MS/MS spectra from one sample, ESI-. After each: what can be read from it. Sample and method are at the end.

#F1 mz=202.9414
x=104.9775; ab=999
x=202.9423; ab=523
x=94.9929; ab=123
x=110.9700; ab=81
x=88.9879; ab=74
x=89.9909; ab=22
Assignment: Likely inorganic or metal-containing ion. Estimated probability 0.80. Elutes at 0.5 min. Energy setting: 40.

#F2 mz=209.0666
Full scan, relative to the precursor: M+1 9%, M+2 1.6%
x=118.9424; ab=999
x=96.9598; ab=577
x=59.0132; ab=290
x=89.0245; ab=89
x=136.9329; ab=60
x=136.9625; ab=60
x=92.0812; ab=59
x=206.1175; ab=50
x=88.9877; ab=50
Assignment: The ion is C7H13O7-. Much of the strong signal is not assigned to this ion. Elutes at 0.9 min. Energy setting: 40.

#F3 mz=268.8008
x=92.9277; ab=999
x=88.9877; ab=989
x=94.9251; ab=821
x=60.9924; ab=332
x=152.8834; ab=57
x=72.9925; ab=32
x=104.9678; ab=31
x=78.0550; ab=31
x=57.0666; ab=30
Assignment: Likely inorganic or metal-containing ion. Estimated probability 0.65. Elutes at 0.7 min. Energy setting: 40.

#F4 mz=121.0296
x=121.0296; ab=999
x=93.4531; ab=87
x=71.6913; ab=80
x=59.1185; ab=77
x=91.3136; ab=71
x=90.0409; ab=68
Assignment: Best ion formula, uncertain: C7H5O2-. May be an in-source fragment. Elutes at 0.9 min. Energy setting: 40.

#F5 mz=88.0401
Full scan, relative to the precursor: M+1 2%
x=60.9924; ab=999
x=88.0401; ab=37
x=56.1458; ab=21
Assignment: The ion is C3H6NO2-. May be an in-source fragment. Much of the strong signal is not assigned to this ion. Elutes at 0.9 min. Energy setting: 40.

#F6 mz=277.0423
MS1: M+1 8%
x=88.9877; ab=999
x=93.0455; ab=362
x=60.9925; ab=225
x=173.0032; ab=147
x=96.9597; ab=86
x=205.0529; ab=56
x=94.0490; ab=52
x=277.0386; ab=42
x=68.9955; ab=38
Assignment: Tentative formulas, best first: C7H9N4O8- 0.51. Top candidate: [M-H]- of C7H10N4O8. Under C7H9N4O8-: fragment formulas: 93.0455 C5H5N2-, 88.9877 C2HO4-, 60.9925 CHO3-. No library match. Elutes at 0.9 min. Energy setting: 40.

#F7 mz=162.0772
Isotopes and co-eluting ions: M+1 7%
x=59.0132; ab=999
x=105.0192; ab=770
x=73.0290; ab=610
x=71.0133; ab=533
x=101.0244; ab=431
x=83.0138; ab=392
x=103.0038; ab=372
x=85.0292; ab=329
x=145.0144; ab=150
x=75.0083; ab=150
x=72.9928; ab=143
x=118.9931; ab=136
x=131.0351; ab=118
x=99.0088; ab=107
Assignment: Best ion formula, uncertain: C6H12NO4-. Estimated probability 0.81. Elutes at 0.8 min. Energy setting: 40.
Peaks:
  59.0132: C2H3O2-
  71.0133: C3H3O2- (loss of C3H9NO2)
  72.9928: C2HO3- (loss of C4H11NO)
  73.0290: C3H5O2- (loss of C3H7NO2)
  75.0083: C2H3O3- (loss of C4H9NO)
  83.0138: C4H3O2- (loss of C2H9NO2)
  85.0292: C4H5O2- (loss of C2H7NO2)
  99.0088: C4H3O3- (loss of C2H9NO)
  101.0244: C4H5O3- (loss of C2H7NO)
  103.0038: C3H3O4- (loss of C3H9N)
  105.0192: C3H5O4- (loss of C3H7N)
  131.0351: C5H7O4- (loss of CH5N)

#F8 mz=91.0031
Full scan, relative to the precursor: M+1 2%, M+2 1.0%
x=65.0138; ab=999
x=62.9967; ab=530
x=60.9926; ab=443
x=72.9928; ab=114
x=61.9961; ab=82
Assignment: Neutral losses: H2O to 72.9928, CH2O to 60.9926. No formula scored well. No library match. Elutes at 0.2 min. Energy setting: 40.

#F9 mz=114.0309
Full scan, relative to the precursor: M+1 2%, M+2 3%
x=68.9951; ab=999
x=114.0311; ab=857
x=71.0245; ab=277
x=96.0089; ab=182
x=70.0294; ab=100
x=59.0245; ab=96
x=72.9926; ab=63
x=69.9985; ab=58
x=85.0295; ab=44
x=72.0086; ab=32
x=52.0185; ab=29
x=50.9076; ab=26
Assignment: Best ion formula, uncertain: C3H4N3O2-. The call may need more than this one scan. Elutes at 0.8 min. Energy setting: 40.

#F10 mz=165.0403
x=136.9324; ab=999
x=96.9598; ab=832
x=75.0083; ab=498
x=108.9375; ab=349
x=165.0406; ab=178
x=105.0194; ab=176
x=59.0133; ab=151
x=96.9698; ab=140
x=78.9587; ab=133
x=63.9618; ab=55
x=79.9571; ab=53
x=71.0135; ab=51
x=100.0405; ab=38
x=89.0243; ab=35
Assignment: The ion is C5H9O6-. This scan alone may not settle the call. Much of the strong signal is not assigned to this ion. The spectrum may be mixed. Elutes at 0.8 min. Energy setting: 40.

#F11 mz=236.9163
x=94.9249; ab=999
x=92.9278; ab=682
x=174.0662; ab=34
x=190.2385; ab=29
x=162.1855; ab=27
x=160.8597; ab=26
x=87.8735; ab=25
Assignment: Likely inorganic or metal-containing ion. Estimated probability 0.65. Elutes at 0.7 min. Energy setting: 40.

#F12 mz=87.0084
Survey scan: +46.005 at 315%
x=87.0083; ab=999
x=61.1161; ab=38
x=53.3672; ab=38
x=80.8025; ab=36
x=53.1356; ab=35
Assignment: Best ion formula, uncertain: C3H3O3-. This scan alone may not settle the call. Elutes at 0.9 min. Energy setting: 40.

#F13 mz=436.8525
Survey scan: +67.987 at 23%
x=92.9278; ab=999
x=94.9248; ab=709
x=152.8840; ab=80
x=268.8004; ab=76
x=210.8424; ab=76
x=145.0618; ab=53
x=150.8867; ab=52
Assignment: Likely inorganic or metal-containing ion. Estimated probability 0.80. Elutes at 0.7 min. Energy setting: 40.

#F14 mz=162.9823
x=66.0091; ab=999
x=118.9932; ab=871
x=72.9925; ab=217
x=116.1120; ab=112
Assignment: Best ion formula, uncertain: C3F5O2-. The spectrum may be mixed. Elutes at 0.1 min. Energy setting: 40.

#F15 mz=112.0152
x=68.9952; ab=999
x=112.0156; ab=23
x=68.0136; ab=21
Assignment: C3H2N3O2-; most likely C3H3N3O2 as [M-H]-. No structure assigned. Much of the strong signal is not assigned to this ion. The spectrum may be mixed. Elutes at 0.1 min. Energy setting: 40.

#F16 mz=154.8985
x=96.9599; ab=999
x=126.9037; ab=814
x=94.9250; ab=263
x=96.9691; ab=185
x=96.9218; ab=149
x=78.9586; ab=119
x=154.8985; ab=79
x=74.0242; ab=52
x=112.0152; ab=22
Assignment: Likely inorganic or metal-containing ion. Estimated probability 0.80. The spectrum may be mixed. Elutes at 0.8 min. Energy setting: 40.

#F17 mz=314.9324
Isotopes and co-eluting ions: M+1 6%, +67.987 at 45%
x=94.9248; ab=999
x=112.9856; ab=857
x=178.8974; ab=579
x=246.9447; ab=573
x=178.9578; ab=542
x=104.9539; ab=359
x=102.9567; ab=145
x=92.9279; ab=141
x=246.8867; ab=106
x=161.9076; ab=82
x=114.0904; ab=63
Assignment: Likely inorganic or metal-containing ion. Estimated probability 0.65. Elutes at 0.7 min. Energy setting: 40.

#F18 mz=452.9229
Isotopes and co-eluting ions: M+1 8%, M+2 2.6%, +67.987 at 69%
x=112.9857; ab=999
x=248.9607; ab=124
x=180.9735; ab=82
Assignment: Likely inorganic or metal-containing ion. Estimated probability 0.80. Elutes at 0.7 min. Energy setting: 40.

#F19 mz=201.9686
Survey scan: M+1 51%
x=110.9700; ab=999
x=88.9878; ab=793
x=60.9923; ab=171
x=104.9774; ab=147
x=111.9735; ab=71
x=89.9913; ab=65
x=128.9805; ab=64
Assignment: Likely inorganic or metal-containing ion. Estimated probability 0.80. Elutes at 0.5 min. Energy setting: 40.

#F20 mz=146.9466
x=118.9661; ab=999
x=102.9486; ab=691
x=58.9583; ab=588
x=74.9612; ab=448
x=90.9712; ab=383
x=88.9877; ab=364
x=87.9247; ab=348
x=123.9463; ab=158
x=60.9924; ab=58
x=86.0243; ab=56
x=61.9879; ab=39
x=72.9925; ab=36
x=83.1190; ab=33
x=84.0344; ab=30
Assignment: Likely inorganic or metal-containing ion. Estimated probability 0.80. The spectrum may be mixed. Elutes at 0.3 min. Energy setting: 40.

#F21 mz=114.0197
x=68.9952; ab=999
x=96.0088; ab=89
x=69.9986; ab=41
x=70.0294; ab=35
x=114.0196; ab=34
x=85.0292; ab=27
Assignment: C4H4NO3-; most likely C4H5NO3 as [M-H]-. No structure assigned. Much of the strong signal is not assigned to this ion. The spectrum may be mixed. Elutes at 0.8 min. Energy setting: 40.

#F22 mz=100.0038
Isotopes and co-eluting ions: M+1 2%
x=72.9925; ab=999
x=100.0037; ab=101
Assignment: C3H2NO3-; most likely C3H3NO3 as [M-H]-. No structure assigned. This scan alone may not settle the call. Estimated probability 0.72. Elutes at 0.8 min. Energy setting: 40.
Peaks:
  72.9925: C2HO3- (loss of HCN)
  100.0037: precursor
Structure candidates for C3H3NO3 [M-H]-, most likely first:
  2-cyano-2-hydroxyacetic acid, N#CC(O)C(=O)O (in silico): 0.11
  4-hydroxy-2H-1,2-oxazol-5-one, O=c1o[nH]cc1O: 0.03
  not listed: 0.86

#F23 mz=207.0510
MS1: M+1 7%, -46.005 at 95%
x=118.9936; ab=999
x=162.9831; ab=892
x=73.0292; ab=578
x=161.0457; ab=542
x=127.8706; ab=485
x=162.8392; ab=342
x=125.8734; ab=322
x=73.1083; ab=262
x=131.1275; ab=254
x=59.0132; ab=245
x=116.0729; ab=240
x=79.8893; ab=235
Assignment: Best ion formula, uncertain: C7H11O7-. Much of the strong signal is not assigned to this ion. Elutes at 0.2 min. Energy setting: 40.

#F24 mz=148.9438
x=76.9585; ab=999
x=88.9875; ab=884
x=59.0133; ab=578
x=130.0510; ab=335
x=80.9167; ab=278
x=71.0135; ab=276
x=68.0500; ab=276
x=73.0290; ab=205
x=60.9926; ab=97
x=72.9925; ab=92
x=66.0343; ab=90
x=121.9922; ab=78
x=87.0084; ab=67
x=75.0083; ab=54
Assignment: No formula scored well. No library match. Elutes at 0.7 min. Energy setting: 40.

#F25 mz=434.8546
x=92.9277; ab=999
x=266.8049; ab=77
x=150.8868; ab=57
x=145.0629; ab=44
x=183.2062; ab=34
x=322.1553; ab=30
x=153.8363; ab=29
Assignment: Likely inorganic or metal-containing ion. Estimated probability 0.80. Elutes at 0.7 min. Energy setting: 40.

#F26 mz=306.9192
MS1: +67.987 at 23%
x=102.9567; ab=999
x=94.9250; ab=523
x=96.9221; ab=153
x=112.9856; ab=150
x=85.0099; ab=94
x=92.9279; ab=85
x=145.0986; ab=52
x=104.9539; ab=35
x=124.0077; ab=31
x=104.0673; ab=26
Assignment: Likely inorganic or metal-containing ion. Estimated probability 0.80. Elutes at 0.7 min. Energy setting: 40.

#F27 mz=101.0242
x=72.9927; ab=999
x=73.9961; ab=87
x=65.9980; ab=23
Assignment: Best ion formula, uncertain: C4H5O3-. Estimated probability 0.76. The spectrum may be mixed. Elutes at 0.1 min. Energy setting: 40.
Peaks:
  72.9927: C2HO3- (loss of C2H4)

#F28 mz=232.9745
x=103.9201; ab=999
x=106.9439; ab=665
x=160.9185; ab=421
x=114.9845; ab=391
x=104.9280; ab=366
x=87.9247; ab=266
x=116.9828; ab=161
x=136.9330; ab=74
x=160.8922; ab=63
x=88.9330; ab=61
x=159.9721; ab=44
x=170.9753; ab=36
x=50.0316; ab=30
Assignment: Likely inorganic or metal-containing ion. Estimated probability 0.80. The spectrum may be mixed. Elutes at 0.5 min. Energy setting: 40.

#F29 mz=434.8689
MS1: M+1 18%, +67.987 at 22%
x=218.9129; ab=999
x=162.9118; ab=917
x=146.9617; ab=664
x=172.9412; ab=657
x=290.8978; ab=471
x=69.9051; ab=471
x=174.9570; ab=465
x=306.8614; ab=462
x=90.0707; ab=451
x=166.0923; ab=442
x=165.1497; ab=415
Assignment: Likely inorganic or metal-containing ion. Estimated probability 0.65. Elutes at 0.6 min. Energy setting: 40.

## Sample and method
Sample origin: Canis lupus familiaris
Acquired on: Thermo Q Exactive Orbitrap
Study design: Serum metabolomes of diabetic dogs were compared with breed-matched healthy control dogs to test whether they resemble human type 1 diabetes. Untargeted LC-MS was run in positive and negative ion modes.
Material: serum
Sample: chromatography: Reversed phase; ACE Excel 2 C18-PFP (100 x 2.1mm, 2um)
Project: Canine Diabetes - Preliminary Evaluation of Testing Methods
